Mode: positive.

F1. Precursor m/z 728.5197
mass:146.9819 | intensity:15; mass:184.0734 | intensity:100 | assignment:C5H15NO4P+; mass:185.0769 | intensity:6; mass:521.4565 | intensity:3; mass:543.4360 | intensity:4; mass:667.4307 | intensity:7; mass:668.4329 | intensity:5; mass:725.4968 | intensity:4; mass:726.5037 | intensity:31; mass:728.5209 | intensity:39 | assignment:precursor
Call: Ion C40H75NO8P+, likely [M+H]+ of C40H74NO8P; structure open. RT = 744 s

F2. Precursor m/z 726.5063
mass:124.9990 | intensity:4; mass:146.9817 | intensity:22; mass:184.0729 | intensity:100 | assignment:C5H15NO4P+; mass:185.0761 | intensity:4; mass:521.4609 | intensity:10 | assignment:C36H59NO+•; mass:543.4382 | intensity:14 | assignment:C35H59O4+; mass:544.4462 | intensity:7 | assignment:C31H63NO4P+; mass:667.4339 | intensity:13 | assignment:C37H64O8P+; mass:668.4293 | intensity:6 | assignment:C36H63NO8P+; mass:726.5044 | intensity:91 | assignment:precursor
Call: The ion is C40H73NO8P+. This scan alone may not settle the call. RT = 745 s

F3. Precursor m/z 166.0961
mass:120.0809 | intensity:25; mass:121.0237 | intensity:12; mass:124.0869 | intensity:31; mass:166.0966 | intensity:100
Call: Best ion formula, uncertain: C8H12N3O+. This scan alone may not settle the call. RT = 750 s

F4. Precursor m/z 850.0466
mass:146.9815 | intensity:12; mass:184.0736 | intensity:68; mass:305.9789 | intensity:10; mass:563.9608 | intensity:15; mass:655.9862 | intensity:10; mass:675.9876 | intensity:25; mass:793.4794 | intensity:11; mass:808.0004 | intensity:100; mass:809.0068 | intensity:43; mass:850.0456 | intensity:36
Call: Neutral losses: C3H6 to 808.0004. No confident formula. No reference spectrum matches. RT = 750 s

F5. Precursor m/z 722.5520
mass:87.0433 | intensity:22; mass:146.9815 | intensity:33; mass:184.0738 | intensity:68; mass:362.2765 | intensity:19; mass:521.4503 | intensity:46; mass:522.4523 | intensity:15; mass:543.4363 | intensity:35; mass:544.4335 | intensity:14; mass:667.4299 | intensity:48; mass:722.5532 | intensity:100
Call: No confident formula. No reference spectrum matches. RT = 758 s

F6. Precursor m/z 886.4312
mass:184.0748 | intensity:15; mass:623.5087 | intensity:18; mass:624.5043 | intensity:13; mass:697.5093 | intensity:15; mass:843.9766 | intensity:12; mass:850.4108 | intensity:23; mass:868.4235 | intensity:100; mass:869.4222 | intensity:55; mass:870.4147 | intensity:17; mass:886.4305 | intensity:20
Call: Neutral losses: H2O to 868.4235, 2 H2O to 850.4108. No confident formula. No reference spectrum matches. RT = 769 s

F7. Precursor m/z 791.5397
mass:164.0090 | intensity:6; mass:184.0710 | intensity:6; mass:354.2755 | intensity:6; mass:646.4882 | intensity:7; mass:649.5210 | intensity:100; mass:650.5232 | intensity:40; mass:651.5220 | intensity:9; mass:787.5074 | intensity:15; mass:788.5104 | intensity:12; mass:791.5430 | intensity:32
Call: Best ion formula, uncertain: C45H77NO8P+. What was isolated is the M+1 isotope of that ion. RT = 770 s

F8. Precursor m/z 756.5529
mass:146.9837 | intensity:5 | assignment:C4H4O4P+; mass:148.9872 | intensity:2; mass:184.0727 | intensity:100 | assignment:C5H15NO4P+; mass:185.0778 | intensity:6; mass:569.4589 | intensity:2; mass:570.4510 | intensity:5 | assignment:C29H65NO7P+; mass:621.4954 | intensity:3; mass:753.5243 | intensity:15; mass:754.5383 | intensity:7; mass:756.5581 | intensity:24 | assignment:precursor
Call: Ion C42H79NO8P+, likely [M+H]+ of C42H78NO8P; structure open. RT = 784 s

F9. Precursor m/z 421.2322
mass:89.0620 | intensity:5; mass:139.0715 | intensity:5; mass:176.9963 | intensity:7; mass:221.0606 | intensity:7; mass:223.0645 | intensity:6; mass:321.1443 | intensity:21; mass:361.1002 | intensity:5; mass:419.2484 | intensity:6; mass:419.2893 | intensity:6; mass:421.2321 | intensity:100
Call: [M+Na]+ of C18H39O7P; best candidate, uncertain: Tri(butoxyethyl)phosphate, CCCCOCCOP(=O)(OCCOCCCC)OCCOCCCC. RT = 786 s

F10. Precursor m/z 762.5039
mass:164.0078 | intensity:39 | assignment:C2H8NNaO4P+; mass:599.5037 | intensity:15; mass:621.4865 | intensity:54; mass:622.4877 | intensity:25; mass:623.4993 | intensity:45; mass:624.5092 | intensity:13; mass:625.5172 | intensity:42 | assignment:C39H70NaO4+; mass:626.5233 | intensity:18; mass:719.4584 | intensity:23 | assignment:C39H69NaO8P+; mass:762.5071 | intensity:100 | assignment:precursor
Call: Ion C41H74NNaO8P+, likely [M+Na]+ of C41H74NO8P; structure open. RT = 787 s

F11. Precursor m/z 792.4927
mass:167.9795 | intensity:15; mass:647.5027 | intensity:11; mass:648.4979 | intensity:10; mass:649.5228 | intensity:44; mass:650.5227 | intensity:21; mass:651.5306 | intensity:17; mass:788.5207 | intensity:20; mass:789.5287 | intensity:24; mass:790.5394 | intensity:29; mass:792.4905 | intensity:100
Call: No confident formula. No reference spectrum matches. RT = 789 s

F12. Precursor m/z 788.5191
mass:164.0088 | intensity:24 | assignment:C2H8NNaO4P+; mass:647.5023 | intensity:33; mass:648.5093 | intensity:13; mass:649.5167 | intensity:16; mass:650.5220 | intensity:13; mass:745.4776 | intensity:16 | assignment:C41H71NaO8P+; mass:746.4728 | intensity:10 | assignment:C40H70NNaO8P+; mass:785.5011 | intensity:12; mass:786.4952 | intensity:12; mass:788.5178 | intensity:100 | assignment:precursor
Call: Best ion formula, uncertain: C43H76NNaO8P+. Class: Glycerophospholipids. RT = 793 s

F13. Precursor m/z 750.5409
mass:364.2642 | intensity:32 | assignment:C25H34NO+; mass:385.2738 | intensity:96; mass:607.5073 | intensity:23; mass:609.5235 | intensity:71 | assignment:C41H69O3+; mass:610.5279 | intensity:30; mass:704.4726 | intensity:37 | assignment:C41H69O7P+•; mass:746.5061 | intensity:23; mass:747.5190 | intensity:65; mass:748.5219 | intensity:89; mass:750.5438 | intensity:100 | assignment:precursor
Call: Best ion formula, uncertain: C43H77NO7P+. RT = 814 s

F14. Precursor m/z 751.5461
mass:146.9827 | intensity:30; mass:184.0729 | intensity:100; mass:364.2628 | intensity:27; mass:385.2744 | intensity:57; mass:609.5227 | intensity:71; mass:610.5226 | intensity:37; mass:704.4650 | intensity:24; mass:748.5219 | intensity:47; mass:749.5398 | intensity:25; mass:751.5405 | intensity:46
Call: Best ion formula, uncertain: C43H77NO7P+. What was isolated is the M+1 isotope of that ion. RT = 818 s

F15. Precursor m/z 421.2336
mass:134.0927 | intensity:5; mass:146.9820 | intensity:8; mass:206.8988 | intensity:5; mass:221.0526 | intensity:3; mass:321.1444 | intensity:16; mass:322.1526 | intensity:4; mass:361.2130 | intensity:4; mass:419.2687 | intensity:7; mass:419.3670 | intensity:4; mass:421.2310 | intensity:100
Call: [M+Na]+ of C18H39O7P; best candidate, uncertain: Tri(butoxyethyl)phosphate, CCCCOCCOP(=O)(OCCOCCCC)OCCOCCCC. RT = 828 s

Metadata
Instrument: maXis
Run type: pooled QC
Study: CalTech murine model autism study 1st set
